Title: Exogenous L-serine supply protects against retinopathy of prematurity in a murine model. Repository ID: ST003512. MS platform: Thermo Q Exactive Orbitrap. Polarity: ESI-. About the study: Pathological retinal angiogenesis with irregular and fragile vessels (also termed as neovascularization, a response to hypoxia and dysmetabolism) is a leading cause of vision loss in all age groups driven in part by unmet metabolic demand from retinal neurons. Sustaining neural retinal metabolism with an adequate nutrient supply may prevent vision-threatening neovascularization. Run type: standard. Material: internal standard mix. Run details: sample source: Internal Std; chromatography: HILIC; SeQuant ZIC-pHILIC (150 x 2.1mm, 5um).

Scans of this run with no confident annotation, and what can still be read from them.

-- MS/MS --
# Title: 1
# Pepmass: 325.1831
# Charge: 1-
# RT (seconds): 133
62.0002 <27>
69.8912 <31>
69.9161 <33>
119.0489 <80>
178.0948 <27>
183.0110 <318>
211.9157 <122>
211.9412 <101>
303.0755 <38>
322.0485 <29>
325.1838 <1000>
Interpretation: Ion formula probably C18H29O3S-.

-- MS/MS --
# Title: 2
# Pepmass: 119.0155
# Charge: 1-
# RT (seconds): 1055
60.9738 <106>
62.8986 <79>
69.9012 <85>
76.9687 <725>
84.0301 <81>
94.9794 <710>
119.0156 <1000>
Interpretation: Reads as inorganic or metal-containing ion. Confidence 0.80.

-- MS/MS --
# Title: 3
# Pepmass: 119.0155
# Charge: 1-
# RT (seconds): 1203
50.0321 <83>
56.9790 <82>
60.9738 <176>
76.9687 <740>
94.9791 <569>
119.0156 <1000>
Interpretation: Reads as inorganic or metal-containing ion. Confidence 0.80.

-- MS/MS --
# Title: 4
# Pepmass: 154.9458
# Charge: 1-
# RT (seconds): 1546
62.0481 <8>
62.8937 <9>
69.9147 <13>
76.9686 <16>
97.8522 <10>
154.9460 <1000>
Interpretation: Reads as inorganic or metal-containing ion. Confidence 0.65.

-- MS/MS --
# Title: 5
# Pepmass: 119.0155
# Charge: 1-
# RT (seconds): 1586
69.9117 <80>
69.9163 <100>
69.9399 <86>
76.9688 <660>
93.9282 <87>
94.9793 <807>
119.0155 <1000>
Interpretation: Reads as inorganic or metal-containing ion. Confidence 0.80.
